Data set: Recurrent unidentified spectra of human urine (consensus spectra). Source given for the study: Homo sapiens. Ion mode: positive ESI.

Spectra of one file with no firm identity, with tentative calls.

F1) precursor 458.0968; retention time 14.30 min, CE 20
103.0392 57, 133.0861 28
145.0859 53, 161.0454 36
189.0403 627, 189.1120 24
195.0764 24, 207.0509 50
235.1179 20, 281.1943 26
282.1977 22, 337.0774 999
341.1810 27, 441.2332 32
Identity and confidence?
Low-mass fragments fit 145.0859 C7H13O3+, 103.0392 C4H7O3+. No formula scored well. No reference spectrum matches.

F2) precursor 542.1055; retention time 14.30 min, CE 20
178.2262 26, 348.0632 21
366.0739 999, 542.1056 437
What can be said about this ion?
Neutral losses: C6H8O6 to 366.0739. Tentative formulas, best first: C25H24N3O7S2+ (score 0.20, explains 59%). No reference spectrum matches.

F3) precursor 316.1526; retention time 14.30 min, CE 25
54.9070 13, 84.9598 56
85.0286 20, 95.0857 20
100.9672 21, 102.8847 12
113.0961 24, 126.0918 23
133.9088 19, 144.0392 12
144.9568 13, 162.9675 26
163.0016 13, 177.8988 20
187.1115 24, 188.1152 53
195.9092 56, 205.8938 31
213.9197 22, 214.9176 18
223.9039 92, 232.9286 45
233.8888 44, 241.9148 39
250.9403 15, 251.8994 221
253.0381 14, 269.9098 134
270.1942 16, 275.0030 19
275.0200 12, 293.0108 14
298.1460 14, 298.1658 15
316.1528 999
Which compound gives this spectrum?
Low-mass fragments fit 126.0918 C7H12NO+, 113.0961 C7H13O+, 95.0857 C7H11+, 85.0286 C4H5O2+. No formula scored well. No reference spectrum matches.

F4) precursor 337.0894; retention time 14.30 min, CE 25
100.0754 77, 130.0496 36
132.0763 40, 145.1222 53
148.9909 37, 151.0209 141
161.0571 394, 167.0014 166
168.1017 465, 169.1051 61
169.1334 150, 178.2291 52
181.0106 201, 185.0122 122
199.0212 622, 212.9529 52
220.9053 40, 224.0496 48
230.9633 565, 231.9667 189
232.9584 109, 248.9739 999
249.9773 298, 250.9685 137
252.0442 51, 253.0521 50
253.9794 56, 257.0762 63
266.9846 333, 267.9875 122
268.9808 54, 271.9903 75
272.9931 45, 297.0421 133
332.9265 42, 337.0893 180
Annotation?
Neutral losses: C6H8O6 to 161.0571. Low-mass fragments fit 100.0754 C5H10NO+. No formula scored well. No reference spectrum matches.

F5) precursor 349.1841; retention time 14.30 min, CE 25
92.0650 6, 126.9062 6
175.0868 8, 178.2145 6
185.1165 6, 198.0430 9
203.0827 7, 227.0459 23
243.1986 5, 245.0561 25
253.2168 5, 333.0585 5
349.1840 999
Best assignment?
The ion is C14H30NaO8+. This ion alone may not settle the call.

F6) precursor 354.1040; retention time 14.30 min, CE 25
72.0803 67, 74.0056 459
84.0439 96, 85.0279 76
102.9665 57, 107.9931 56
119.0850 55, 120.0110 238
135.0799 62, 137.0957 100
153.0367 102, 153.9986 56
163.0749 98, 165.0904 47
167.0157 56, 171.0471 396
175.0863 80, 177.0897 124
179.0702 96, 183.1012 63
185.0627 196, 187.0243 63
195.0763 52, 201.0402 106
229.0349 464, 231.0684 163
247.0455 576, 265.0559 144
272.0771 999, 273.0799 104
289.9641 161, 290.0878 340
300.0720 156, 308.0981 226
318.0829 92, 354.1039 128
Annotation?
Ion formula probably C13H24NO6S2+.
Peak assignments: m/z 72.0803 C4H10N+ | m/z 74.0056 C2H4NS+ | m/z 84.0439 C4H6NO+ | m/z 85.0279 C4H5O2+ | m/z 102.9665 C3H3S2+ | m/z 119.0850 C9H11+ | m/z 120.0110 C3H6NO2S+ | m/z 135.0799 C9H11O+ | m/z 137.0957 C9H13O+ | m/z 153.0367 C8H9OS+ | m/z 153.9986 C3H8NO2S2+ | m/z 163.0749 C10H11O2+ | m/z 165.0904 C10H13O2+ | m/z 167.0157 C8H7O2S+ | m/z 171.0471 C8H11O2S+ | m/z 179.0702 C10H11O3+ | m/z 183.1012 C10H15O3+ | m/z 185.0627 C9H13O2S+ | m/z 229.0349 C10H13O2S2+ | m/z 231.0684 C10H15O4S+ | m/z 247.0455 C10H15O3S2+ | m/z 265.0559 C10H17O4S2+ (C3H7NO2 lost) | m/z 272.0771 C12H18NO2S2+ (CH6O4 lost) | m/z 290.0878 C12H20NO3S2+ (CH2O2 + H2O lost) | m/z 300.0720 C13H18NO3S2+ (3 H2O lost) | m/z 308.0981 C12H22NO4S2+ (CH2O2 lost) | m/z 318.0829 C13H20NO4S2+ (2 H2O lost) | m/z 354.1039 C13H24NO6S2+ (precursor)

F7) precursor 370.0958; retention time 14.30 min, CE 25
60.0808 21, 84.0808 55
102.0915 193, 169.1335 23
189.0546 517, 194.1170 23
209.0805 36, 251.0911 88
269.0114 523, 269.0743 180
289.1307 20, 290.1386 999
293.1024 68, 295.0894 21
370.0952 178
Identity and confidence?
Neutral losses: SO3 to 290.1386. Tentative formulas, best first: C16H20NO7S+ (score 0.59, explains 77%). The first would be C16H19NO7S as [M+H]+. Under C16H20NO7S+: main product ions: 293.1024 C15H17O6+, 290.1386 C16H20NO4+, 269.0114 C11H9O6S+, 251.0911 C13H15O5+, 189.0546 C11H9O3+, 102.0915 C5H12NO+, 84.0808 C5H10N+. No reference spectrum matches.

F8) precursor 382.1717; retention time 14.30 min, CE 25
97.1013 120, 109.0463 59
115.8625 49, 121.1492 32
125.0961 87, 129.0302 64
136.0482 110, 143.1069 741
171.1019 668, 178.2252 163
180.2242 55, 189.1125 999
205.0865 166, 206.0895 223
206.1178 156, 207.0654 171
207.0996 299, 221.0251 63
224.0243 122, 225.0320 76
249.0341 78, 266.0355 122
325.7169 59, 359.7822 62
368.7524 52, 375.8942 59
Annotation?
Likely formula C15H24O10 ([M+NH4]+, ion C15H28NO10+). This scan alone may not settle the call.
Peak assignments: m/z 97.1013 C7H13+ | m/z 125.0961 C8H13O+ | m/z 143.1069 C8H15O2+ | m/z 171.1019 C9H15O3+ | m/z 189.1125 C9H17O4+ | m/z 205.0865 C12H13O3+ | m/z 206.1178 C12H16NO2+ | m/z 207.0654 C11H11O4+

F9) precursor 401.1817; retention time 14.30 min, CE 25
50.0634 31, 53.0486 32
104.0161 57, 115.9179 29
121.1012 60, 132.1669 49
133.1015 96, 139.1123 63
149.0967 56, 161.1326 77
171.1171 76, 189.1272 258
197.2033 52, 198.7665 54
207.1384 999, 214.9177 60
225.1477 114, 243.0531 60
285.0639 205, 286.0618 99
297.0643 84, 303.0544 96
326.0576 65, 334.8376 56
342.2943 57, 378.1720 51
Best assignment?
Ion formula probably C19H29O9+.
Peak assignments: m/z 121.1012 C9H13+ | m/z 133.1015 C10H13+ | m/z 139.1123 C9H15O+ | m/z 149.0967 C10H13O+ | m/z 161.1326 C12H17+ | m/z 171.1171 C13H15+ | m/z 189.1272 C13H17O+ | m/z 207.1384 C13H19O2+

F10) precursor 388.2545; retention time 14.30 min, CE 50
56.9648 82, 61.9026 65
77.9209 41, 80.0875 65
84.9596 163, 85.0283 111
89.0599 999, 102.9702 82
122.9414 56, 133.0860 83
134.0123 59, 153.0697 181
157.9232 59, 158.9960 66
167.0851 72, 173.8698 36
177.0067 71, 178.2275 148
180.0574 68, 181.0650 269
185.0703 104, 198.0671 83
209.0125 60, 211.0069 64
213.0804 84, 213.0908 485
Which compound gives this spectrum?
Likely Octaethylene glycol, OCCOCCOCCOCCOCCOCCOCCOCCO (C16H34O9, [M+NH4]+).
Peak assignments: m/z 85.0283 C4H5O2+ | m/z 89.0599 C4H9O2+ | m/z 133.0860 C6H13O3+ | m/z 153.0697 C12H9+ | m/z 167.0851 C13H11+
Candidates for C16H34O9 [M+NH4]+, with the chance of each: Octaethylene glycol, OCCOCCOCCOCCOCCOCCOCCOCCO 80% | not listed 20%

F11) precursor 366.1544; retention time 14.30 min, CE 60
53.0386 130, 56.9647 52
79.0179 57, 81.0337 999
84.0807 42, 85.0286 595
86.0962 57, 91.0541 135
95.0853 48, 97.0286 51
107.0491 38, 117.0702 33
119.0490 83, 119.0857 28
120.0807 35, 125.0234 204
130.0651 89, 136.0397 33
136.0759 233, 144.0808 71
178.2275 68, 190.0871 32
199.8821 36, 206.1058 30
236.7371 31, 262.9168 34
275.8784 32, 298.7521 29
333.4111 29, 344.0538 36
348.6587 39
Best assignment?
Ion formula probably C18H24NO7+.
Peak assignments: m/z 53.0386 C4H5+ | m/z 79.0179 C5H3O+ | m/z 81.0337 C5H5O+ | m/z 84.0807 C5H10N+ | m/z 85.0286 C4H5O2+ | m/z 86.0962 C5H12N+ | m/z 91.0541 C7H7+ | m/z 95.0853 C7H11+ | m/z 97.0286 C5H5O2+ | m/z 119.0490 C8H7O+ | m/z 125.0234 C6H5O3+ | m/z 130.0651 C9H8N+ | m/z 136.0759 C8H10NO+ | m/z 144.0808 C10H10N+

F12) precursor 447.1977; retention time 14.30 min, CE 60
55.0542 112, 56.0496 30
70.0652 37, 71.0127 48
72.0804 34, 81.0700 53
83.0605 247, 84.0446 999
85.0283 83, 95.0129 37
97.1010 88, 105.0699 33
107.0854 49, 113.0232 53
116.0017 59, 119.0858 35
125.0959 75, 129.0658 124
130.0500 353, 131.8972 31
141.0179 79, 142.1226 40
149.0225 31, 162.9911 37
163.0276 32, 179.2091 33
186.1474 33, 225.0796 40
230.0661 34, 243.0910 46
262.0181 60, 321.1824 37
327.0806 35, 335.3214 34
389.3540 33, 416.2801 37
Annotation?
Ion formula probably C19H31N2O10+.
Peak assignments: m/z 55.0542 C4H7+ | m/z 71.0127 C3H3O2+ | m/z 81.0700 C6H9+ | m/z 83.0605 C4H7N2+ | m/z 84.0446 C4H6NO+ | m/z 85.0283 C4H5O2+ | m/z 97.1010 C7H13+ | m/z 107.0854 C8H11+ | m/z 113.0232 C5H5O3+ | m/z 125.0959 C8H13O+ | m/z 129.0658 C5H9N2O2+ | m/z 130.0500 C5H8NO3+ | m/z 141.0179 C6H5O4+

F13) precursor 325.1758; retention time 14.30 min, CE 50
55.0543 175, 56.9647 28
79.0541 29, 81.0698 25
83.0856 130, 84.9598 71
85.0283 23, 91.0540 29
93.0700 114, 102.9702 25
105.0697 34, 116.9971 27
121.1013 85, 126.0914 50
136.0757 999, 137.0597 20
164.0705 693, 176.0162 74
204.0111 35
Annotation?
The ion is C16H25N2O5+. This scan alone may not settle the call.
Peak assignments: m/z 55.0543 C4H7+ | m/z 83.0856 C6H11+ | m/z 93.0700 C7H9+ | m/z 121.1013 C9H13+ | m/z 126.0914 C7H12NO+ | m/z 136.0757 C8H10NO+ | m/z 164.0705 C9H10NO2+

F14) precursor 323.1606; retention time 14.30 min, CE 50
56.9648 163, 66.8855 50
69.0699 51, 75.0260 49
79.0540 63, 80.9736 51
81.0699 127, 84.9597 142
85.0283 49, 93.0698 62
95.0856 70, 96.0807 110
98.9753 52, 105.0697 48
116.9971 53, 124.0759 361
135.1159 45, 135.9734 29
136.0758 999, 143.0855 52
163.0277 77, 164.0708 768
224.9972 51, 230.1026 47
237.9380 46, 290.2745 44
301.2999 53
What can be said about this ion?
Likely formula C16H22N2O5 ([M+H]+, ion C16H23N2O5+).
Peak assignments: m/z 69.0699 C5H9+ | m/z 79.0540 C6H7+ | m/z 81.0699 C6H9+ | m/z 85.0283 C4H5O2+ | m/z 93.0698 C7H9+ | m/z 95.0856 C7H11+ | m/z 96.0807 C6H10N+ | m/z 105.0697 C8H9+ | m/z 124.0759 C7H10NO+ | m/z 136.0758 C8H10NO+ | m/z 143.0855 C11H11+ | m/z 164.0708 C9H10NO2+ | m/z 230.1026 C10H16NO5+ (C6H7N lost)

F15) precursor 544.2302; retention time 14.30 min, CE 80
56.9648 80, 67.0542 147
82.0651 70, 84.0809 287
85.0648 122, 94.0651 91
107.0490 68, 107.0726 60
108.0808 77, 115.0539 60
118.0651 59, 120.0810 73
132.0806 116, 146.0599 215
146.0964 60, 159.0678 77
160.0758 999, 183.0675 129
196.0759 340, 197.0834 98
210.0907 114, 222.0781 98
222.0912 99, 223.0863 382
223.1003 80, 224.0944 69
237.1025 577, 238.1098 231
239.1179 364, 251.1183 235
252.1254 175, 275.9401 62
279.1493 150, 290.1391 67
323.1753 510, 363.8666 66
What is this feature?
Low-mass fragments fit 146.0964 C10H12N+, 146.0599 C9H8NO+, 132.0806 C9H10N+, 120.0810 C8H10N+, 118.0651 C8H8N+, 108.0808 C7H10N+, 107.0490 C7H7O+, 94.0651 C6H8N+, 85.0648 C5H9O+, 84.0809 C5H10N+, 82.0651 C5H8N+, 67.0542 C5H7+. Often a marker: 84.0809 (lysine or pipecolate immonium); isomers are possible. Tentative formulas, best first: C28H38N3O4S2+ (score 0.13, explains 97%). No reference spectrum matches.
